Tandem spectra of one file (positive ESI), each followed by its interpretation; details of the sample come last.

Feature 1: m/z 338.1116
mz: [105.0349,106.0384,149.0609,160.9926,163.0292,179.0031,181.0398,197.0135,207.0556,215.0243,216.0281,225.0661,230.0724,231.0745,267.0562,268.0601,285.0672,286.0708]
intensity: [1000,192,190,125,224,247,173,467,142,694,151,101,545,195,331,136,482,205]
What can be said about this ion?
Tentative composition C18H18NaO5+. The selected precursor is its M+1 isotope peak. Observed at 3.7 min.

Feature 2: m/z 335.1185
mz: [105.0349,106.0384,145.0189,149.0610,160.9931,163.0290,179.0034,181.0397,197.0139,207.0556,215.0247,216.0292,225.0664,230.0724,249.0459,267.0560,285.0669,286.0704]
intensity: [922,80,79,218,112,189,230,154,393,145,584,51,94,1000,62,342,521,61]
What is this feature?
Mass differences fit C5H8 to 267.0560. Candidate ion formulas, none certain: C15H19N4O3S+ (score 0.44, explains 95%). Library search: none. Observed at 3.7 min.

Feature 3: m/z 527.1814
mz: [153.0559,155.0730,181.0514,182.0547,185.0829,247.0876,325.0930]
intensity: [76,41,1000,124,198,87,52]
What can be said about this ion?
Tentatively COc1cc(C(=O)OCC2OC(Oc3cc(OC)c(OC)c(OC)c3)C(O)C(O)C2O)cc(OC)c1O or a related isomer (C24H30O13, [M+H]+). Observed at 3.8 min.
Chance of each structure for C24H30O13 [M+H]+: 12% COc1cc(C(=O)OCC2OC(Oc3cc(OC)c(OC)c(OC)c3)C(O)C(O)C2O)cc(OC)c1O | 4% COc1cc(OC)c(OC2OC(COC(=O)c3cc(OC)c(O)c(OC)c3)C(O)C(O)C2O)c(OC)c1 (in silico) | 84% other
Peak assignments: 153.0559 C8H9O3+ | 181.0514 C9H9O4+ | 185.0829 C9H13O4+ | 325.0930 C15H17O8+

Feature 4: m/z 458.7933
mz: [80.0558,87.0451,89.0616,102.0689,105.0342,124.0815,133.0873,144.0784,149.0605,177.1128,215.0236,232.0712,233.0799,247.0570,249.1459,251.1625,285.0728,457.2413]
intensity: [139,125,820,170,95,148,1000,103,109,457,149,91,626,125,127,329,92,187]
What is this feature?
Low-mass fragments fit 89.0616 C4H9O2+, 87.0451 C4H7O2+. Commonly read as 89.0616 (polyethylene glycol unit), though other structures fit. Formula: undetermined. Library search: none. Observed at 3.8 min.

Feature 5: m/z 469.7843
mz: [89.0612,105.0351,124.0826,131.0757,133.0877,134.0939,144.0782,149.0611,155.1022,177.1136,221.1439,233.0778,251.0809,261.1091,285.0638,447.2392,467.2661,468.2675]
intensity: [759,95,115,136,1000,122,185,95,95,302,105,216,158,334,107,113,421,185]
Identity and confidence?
Low-mass fragments fit 89.0612 C4H9O2+. Commonly read as 89.0612 (polyethylene glycol unit), though other structures fit. Formula: undetermined. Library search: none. Observed at 3.8 min.

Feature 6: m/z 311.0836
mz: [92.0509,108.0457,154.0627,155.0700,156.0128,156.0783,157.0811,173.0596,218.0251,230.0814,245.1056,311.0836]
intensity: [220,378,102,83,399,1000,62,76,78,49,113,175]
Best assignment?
Tentatively Sulfadimethoxine, COc1cc(NS(=O)(=O)c2ccc(N)cc2)nc(OC)n1 or a related isomer (C12H14N4O4S, [M+H]+). This scan alone may not settle the call. Observed at 3.9 min.
Chance of each structure for C12H14N4O4S [M+H]+: 24% Sulfadimethoxine, COc1cc(NS(=O)(=O)c2ccc(N)cc2)nc(OC)n1 | 7% Sulfadoxine, COc1ncnc(NS(=O)(=O)c2ccc(N)cc2)c1OC | 3% sulphamoprine, COc1cc(OC)nc(NS(=O)(=O)c2ccc(N)cc2)n1 | 66% other
Peak assignments: 92.0509 C6H6N+ | 108.0457 C6H6NO+ | 155.0700 C8H11O3+ | 156.0128 C6H6NO2S+ | 245.1056 C12H13N4O2+ | 311.0836 C12H15N4O4S+ (precursor)

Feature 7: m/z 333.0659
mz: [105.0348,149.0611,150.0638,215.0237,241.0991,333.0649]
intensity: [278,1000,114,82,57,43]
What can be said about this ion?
Tentatively Sulfadimethoxine, COc1cc(NS(=O)(=O)c2ccc(N)cc2)nc(OC)n1 (C12H14N4O4S, [M+Na]+). Class: Benzene and substituted derivatives. Another ion of the same compound would help confirm this. Observed at 3.9 min.
Peak assignments: 105.0348 C7H5O+ | 149.0611 C9H9O2+ | 333.0649 C12H14N4NaO4S+ (precursor)

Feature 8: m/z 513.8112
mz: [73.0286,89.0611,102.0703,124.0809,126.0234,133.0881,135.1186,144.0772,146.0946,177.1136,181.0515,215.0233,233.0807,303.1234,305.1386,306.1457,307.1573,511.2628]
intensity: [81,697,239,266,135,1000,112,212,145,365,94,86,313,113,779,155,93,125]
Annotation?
Low-mass fragments fit 135.1186 C10H15+, 89.0611 C4H9O2+, 73.0286 C3H5O2+. Commonly read as 89.0611 (polyethylene glycol unit), though other structures fit. Formula: undetermined. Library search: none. Observed at 3.9 min.

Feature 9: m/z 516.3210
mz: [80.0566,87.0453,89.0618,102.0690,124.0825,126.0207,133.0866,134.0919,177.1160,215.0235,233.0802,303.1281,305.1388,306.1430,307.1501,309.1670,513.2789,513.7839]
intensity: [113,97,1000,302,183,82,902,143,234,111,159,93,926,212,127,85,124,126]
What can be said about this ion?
Tentative composition C26H46NO9+. This scan alone may not settle the call. Much of the strong signal is not assigned to this ion. Observed at 4.0 min.

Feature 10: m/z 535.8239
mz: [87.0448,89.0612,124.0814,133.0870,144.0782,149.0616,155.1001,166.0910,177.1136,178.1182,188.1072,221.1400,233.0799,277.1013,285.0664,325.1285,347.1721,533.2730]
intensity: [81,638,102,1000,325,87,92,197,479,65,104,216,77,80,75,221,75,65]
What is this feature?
Low-mass fragments fit 89.0612 C4H9O2+, 87.0448 C4H7O2+. Commonly read as 89.0612 (polyethylene glycol unit), though other structures fit. Formula: undetermined. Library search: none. Observed at 4.0 min.

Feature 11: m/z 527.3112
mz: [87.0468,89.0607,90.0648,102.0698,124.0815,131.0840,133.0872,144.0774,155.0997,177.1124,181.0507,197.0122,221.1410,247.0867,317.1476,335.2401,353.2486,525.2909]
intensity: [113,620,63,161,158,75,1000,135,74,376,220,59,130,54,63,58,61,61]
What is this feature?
Tentative composition C24H47O12+. Observed at 4.0 min.
Peak assignments: 89.0607 C4H9O2+ | 131.0840 C10H11+ | 133.0872 C6H13O3+ | 177.1124 C8H17O4+ | 181.0507 C9H9O4+ | 221.1410 C10H21O5+ | 317.1476 C11H25O10+ | 335.2401 C17H35O6+

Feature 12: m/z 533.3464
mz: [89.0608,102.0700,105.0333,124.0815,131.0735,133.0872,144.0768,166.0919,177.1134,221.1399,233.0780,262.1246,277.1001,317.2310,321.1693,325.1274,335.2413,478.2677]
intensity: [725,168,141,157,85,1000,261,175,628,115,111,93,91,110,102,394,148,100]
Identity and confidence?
Low-mass fragments fit 89.0608 C4H9O2+. Commonly read as 89.0608 (polyethylene glycol unit), though other structures fit. Formula: undetermined. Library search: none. Observed at 4.0 min.

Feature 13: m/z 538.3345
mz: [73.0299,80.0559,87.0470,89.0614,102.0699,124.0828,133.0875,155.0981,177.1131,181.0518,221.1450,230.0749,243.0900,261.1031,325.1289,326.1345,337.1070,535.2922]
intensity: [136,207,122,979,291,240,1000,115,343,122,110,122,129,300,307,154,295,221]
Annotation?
Low-mass fragments fit 89.0614 C4H9O2+, 73.0299 C3H5O2+. Commonly read as 89.0614 (polyethylene glycol unit), though other structures fit. Formula: undetermined. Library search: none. Observed at 4.0 min.

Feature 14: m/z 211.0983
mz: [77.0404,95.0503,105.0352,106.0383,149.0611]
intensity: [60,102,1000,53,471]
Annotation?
Likely 2-(2-Hydroxyethoxy)ethyl benzoate, O=C(OCCOCCO)c1ccccc1 (C11H14O4, [M+H]+). Observed at 4.0 min.
Chance of each structure for C11H14O4 [M+H]+: 75% 2-(2-Hydroxyethoxy)ethyl benzoate, O=C(OCCOCCO)c1ccccc1 | 25% other
Peak assignments: 77.0404 C6H5+ phenyl | 95.0503 C6H7O+ | 105.0352 C7H5O+ benzoyl | 149.0611 C9H9O2+

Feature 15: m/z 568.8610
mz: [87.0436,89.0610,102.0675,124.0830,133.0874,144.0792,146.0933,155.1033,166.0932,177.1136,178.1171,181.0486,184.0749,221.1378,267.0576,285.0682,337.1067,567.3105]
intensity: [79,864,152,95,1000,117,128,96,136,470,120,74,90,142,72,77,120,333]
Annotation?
Low-mass fragments fit 89.0610 C4H9O2+, 87.0436 C4H7O2+. Commonly read as 89.0610 (polyethylene glycol unit), though other structures fit. Formula: undetermined. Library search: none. Observed at 4.0 min.

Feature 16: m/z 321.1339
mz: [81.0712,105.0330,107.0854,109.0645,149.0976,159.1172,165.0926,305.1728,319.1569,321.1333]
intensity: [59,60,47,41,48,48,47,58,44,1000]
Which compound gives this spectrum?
Likely formula C15H22O6 ([M+Na]+, ion C15H22NaO6+). This scan alone may not settle the call. Observed at 4.1 min.
Chance of each structure for C15H22O6 [M+Na]+: 41% 2-[2-[2-(2-hydroxyethoxy)ethoxy]ethoxy]ethyl benzoate, O=C(OCCOCCOCCOCCO)c1ccccc1 | 59% other
Peak assignments: 81.0712 C6H9+ | 107.0854 C8H11+ | 109.0645 C7H9O+ | 149.0976 C10H13O+ | 159.1172 C12H15+ | 165.0926 C10H13O2+ | 321.1333 C15H22NaO6+ (precursor)

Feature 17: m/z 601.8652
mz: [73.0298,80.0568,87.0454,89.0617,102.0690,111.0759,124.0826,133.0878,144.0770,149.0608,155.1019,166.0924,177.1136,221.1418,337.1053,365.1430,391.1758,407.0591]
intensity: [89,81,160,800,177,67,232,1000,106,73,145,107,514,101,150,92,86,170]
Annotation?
Low-mass fragments fit 87.0454 C4H7O2+, 73.0298 C3H5O2+. Formula: undetermined. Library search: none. Observed at 4.1 min.

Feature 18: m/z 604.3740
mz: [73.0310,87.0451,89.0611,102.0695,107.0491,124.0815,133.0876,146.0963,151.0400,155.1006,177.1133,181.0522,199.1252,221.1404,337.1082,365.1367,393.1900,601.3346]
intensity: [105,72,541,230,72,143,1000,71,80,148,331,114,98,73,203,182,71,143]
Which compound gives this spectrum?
Low-mass fragments fit 89.0611 C4H9O2+, 87.0451 C4H7O2+. Commonly read as 89.0611 (polyethylene glycol unit), though other structures fit. Formula: undetermined. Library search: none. Observed at 4.1 min.

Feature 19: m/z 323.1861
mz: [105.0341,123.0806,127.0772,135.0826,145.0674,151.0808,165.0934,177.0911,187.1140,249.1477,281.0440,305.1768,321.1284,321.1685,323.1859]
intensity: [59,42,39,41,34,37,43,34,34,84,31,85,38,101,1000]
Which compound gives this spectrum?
Likely formula C18H26O5 ([M+H]+, ion C18H27O5+). This scan alone may not settle the call. Observed at 4.1 min.
Peak assignments: 105.0341 C7H5O+ | 123.0806 C8H11O+ | 127.0772 C7H11O2+ | 177.0911 C11H13O2+ | 187.1140 C13H15O+ | 249.1477 C15H21O3+ | 305.1768 C18H25O4+ | 323.1859 C18H27O5+ (precursor)

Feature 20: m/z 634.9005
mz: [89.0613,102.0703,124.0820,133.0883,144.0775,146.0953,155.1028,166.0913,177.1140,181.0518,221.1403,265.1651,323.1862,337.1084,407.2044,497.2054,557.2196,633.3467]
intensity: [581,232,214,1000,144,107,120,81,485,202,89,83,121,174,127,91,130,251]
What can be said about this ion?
Low-mass fragments fit 89.0613 C4H9O2+. Commonly read as 89.0613 (polyethylene glycol unit), though other structures fit. Formula: undetermined. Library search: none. Observed at 4.1 min.

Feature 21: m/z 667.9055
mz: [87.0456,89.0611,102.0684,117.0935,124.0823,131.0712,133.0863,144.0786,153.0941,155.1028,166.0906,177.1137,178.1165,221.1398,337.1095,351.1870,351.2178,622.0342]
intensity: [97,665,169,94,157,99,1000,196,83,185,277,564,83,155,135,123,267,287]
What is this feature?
Low-mass fragments fit 89.0611 C4H9O2+, 87.0456 C4H7O2+. Commonly read as 89.0611 (polyethylene glycol unit), though other structures fit. Formula: undetermined. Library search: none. Observed at 4.2 min.

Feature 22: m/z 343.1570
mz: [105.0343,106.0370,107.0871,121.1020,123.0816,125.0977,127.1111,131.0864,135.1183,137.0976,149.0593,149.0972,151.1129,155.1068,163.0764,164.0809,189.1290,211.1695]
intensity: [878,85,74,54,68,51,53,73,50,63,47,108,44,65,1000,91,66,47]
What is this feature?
Tentatively Di(propylene glycol) dibenzoate, CC(COCC(C)OC(=O)c1ccccc1)OC(=O)c1ccccc1 or a related isomer (C20H22O5, [M+H]+). Observed at 4.3 min.
Chance of each structure for C20H22O5 [M+H]+: 44% Di(propylene glycol) dibenzoate, CC(COCC(C)OC(=O)c1ccccc1)OC(=O)c1ccccc1 | 20% 2-(2-benzoyloxypropoxy)propyl benzoate, CC(COC(=O)c1ccccc1)OCC(C)OC(=O)c1ccccc1 | 10% 3-(3-benzoyloxypropoxy)propyl benzoate, O=C(OCCCOCCCOC(=O)c1ccccc1)c1ccccc1 | 6% 3-(2-benzoyloxypropoxy)propyl benzoate, CC(COCCCOC(=O)c1ccccc1)OC(=O)c1ccccc1 | 20% other
Peak assignments: 105.0343 C7H5O+ | 107.0871 C8H11+ | 121.1020 C9H13+ | 123.0816 C8H11O+ | 125.0977 C8H13O+ | 127.1111 C8H15O+ | 131.0864 C10H11+ | 135.1183 C10H15+ | 137.0976 C9H13O+ | 149.0593 C9H9O2+ | 149.0972 C10H13O+ | 151.1129 C10H15O+ | 155.1068 C9H15O2+ | 163.0764 C10H11O2+ | 189.1290 C13H17O+

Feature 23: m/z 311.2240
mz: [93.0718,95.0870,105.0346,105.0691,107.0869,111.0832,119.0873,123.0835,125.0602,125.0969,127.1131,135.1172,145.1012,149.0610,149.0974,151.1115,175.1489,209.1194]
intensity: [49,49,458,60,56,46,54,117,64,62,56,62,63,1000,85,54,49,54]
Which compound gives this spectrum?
Tentative composition C18H31O4+. Observed at 4.4 min.
Peak assignments: 93.0718 C7H9+ | 95.0870 C7H11+ | 105.0346 C7H5O+ | 105.0691 C8H9+ | 107.0869 C8H11+ | 119.0873 C9H11+ | 125.0602 C7H9O2+ | 125.0969 C8H13O+ | 127.1131 C8H15O+ | 135.1172 C10H15+ | 145.1012 C11H13+ | 149.0610 C9H9O2+ | 149.0974 C10H13O+ | 151.1115 C10H15O+ | 175.1489 C13H19+ | 209.1194 C12H17O3+

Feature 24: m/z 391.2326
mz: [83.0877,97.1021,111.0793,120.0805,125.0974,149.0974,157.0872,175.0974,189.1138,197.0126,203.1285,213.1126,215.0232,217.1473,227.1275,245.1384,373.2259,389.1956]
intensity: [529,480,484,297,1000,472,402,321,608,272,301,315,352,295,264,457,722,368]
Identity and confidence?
Low-mass fragments fit 97.1021 C7H13+. Candidate ion formulas, none certain: C20H31N4O4+ (score 0.16, explains 90%). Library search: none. Observed at 4.5 min.

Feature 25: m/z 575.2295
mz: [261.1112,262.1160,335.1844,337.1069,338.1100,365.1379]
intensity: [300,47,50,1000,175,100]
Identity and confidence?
Tentative composition C31H36NaO9+. Observed at 4.5 min.

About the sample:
Sample origin: Homo sapiens
Mass spectrometer: maXis
Preparation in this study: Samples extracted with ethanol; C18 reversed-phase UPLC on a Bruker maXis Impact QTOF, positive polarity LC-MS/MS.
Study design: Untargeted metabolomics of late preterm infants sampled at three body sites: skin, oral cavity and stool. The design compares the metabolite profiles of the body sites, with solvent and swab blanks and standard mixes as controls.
Method: C18 RP-UPLC maXis Impact positive mode
Clinical group: healthy late preterm infant
Material: feces
Repository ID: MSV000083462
